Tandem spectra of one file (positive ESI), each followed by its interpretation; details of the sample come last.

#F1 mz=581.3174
strong (>30%): 85.0290 [C4H5O2+] 119.0857 [C9H11+] 135.1170 [C10H15+] 145.0496 [C6H9O4+] 203.1795 [C15H23+] 221.1901 [C15H25O+]
medium (5-30%): 71.0499 [C4H7O+] 81.0705 [C6H9+] 93.0705 [C7H9+] 95.0860 [C7H11+] 97.0288 [C5H5O2+] 105.0703 [C8H9+] 107.0859 [C8H11+] 109.1016 [C8H13+] 121.1016 [C9H13+] 123.1170 [C9H15+] 125.0961 [C8H13O+] 127.0392 [C6H7O3+] 127.1119 [C8H15O+] 133.1012 [C10H13+] 137.1325 [C10H17+] 143.1067 [C8H15O2+] 147.1170 [C11H15+] 149.1326 [C11H17+] 161.1325 [C12H17+] 163.0603 [C6H11O5+] 163.1483 [C12H19+] 175.1484 [C13H19+]
Interpretation: Ion C27H49O13+, likely [M+H]+ of C27H48O13; structure open. Confidence 0.86. Eluted at 294 s.

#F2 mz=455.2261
strong (>30%): 455.2251 [C21H36NaO9+ precursor]
medium (5-30%): 257.1513 [C15H22NaO2+] 275.1618 [C15H24NaO3+]
weak (<5%): 73.0291 [C3H5O2+] 115.0393 [C5H7O3+] 159.1166 [C12H15+]
Interpretation: Ion C21H36NaO9+, likely [M+Na]+ of C21H36O9; structure open. Confidence 0.74. Eluted at 294 s.

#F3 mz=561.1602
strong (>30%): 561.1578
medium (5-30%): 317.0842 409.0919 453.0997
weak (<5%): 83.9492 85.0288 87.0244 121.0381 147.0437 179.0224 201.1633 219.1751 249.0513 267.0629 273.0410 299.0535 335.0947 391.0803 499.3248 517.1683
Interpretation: Composition C27H29O13+; not identified further. A better scan would help confirm this. Eluted at 292 s.

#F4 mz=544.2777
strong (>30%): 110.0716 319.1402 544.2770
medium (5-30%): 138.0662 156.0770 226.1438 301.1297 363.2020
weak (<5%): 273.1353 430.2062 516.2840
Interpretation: Tentative composition C26H42NO11+. A better scan would help confirm this. Eluted at 310 s.

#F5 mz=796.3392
strong (>30%): 209.0806 [C11H13O4+] 329.1379 [C19H21O5+] 371.1487 [C21H23O6+] 389.1595 [C21H25O7+]
medium (5-30%): 137.0596 [C8H9O2+] 177.0544 [C10H9O3+] 181.0862 [C10H13O3+] 189.0913 [C12H13O2+] 193.0868 [C11H13O3+] 206.8100 217.0865 [C13H13O3+] 219.1011 [C13H15O3+] 311.1300 327.1212 339.1236 [C20H19O5+] 357.1327 [C20H21O6+] 375.1413 554.4028 590.8830
weak (<5%): 60.0842 67.0427 103.9740
Interpretation: Ion C38H54NO17+, likely [M+NH4]+ of C38H50O17; structure open. A better scan would help confirm this. Confidence 0.86. Eluted at 292 s.

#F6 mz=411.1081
strong (>30%): 259.0601 [C14H11O5+] 301.0706 [C16H13O6+]
medium (5-30%): 139.0387 [C7H7O3+] 163.0388 [C9H7O3+] 217.0493 [C12H9O4+] 241.0489 [C14H9O4+] 257.0441 [C14H9O5+] 275.0548 [C14H11O6+] 411.1091 [C22H19O8+ precursor]
Interpretation: Ion C22H19O8+, likely [M+H]+ of C22H18O8; structure open. Confidence 0.74. Eluted at 292 s.

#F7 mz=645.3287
strong (>30%): 60.0816 [C3H10N+] 120.0811 [C8H10N+] 586.2549 [C33H36N3O7+] 645.3285 [C36H45N4O7+ precursor]
medium (5-30%): 147.0442 [C9H7O2+] 190.1228 [C12H16NO+] 204.0660 [C11H10NO3+] 219.1017 [C13H15O3+] 230.1177 [C14H16NO2+] 236.1280 [C13H18NO3+] 248.1287 [C14H18NO3+] 258.1126 [C15H16NO3+] 260.1282 [C15H18NO3+] 283.1439 [C17H19N2O2+] 323.1393 [C19H19N2O3+] 375.1701 [C23H23N2O3+] 377.1853 [C23H25N2O3+] 513.2393 [C31H33N2O5+] 558.2596 [C32H36N3O6+] 617.3331 [C35H45N4O6+]
weak (<5%): 200.1069 [C13H14NO+] 202.1225 [C13H16NO+] 238.1223 [C16H16NO+] 383.1965 [C22H27N2O4+] 407.1949 421.1762 [C24H25N2O5+] 439.1868 [C24H27N2O6+] 530.2692
Interpretation: Tentative composition C36H45N4O7+. A better scan would help confirm this. Confidence 0.76. Eluted at 296 s.

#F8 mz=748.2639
strong (>30%): 181.0495 [C9H9O4+] 191.0703 [C11H11O3+] 209.0809 [C11H13O4+]
medium (5-30%): 93.0340 [C6H5O+] 149.0598 [C9H9O2+] 153.0909 [C9H13O2+] 167.0706 [C9H11O3+] 177.0548 [C10H9O3+] 181.0848 193.0856 [C11H13O3+] 219.1014 [C13H15O3+] 223.0423 [C5H12NaO8+] 233.0810 [C13H13O4+] 235.0971 [C13H15O4+] 263.0919 [C14H15O5+] 325.1068 [C19H17O5+] 357.1336 [C20H21O6+] 385.1287 [C21H21O7+] 417.1545
weak (<5%): 125.0596 [C7H9O2+] 131.0491 [C9H7O+] 367.1165 399.1456
Interpretation: Tentative composition C30H47NNaO19+. This ion alone may not settle the call. Confidence 0.60. Eluted at 293 s.

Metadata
Organism: Squamellaria kajewskii
Mass spectrometer: Orbitrap Fusion
Study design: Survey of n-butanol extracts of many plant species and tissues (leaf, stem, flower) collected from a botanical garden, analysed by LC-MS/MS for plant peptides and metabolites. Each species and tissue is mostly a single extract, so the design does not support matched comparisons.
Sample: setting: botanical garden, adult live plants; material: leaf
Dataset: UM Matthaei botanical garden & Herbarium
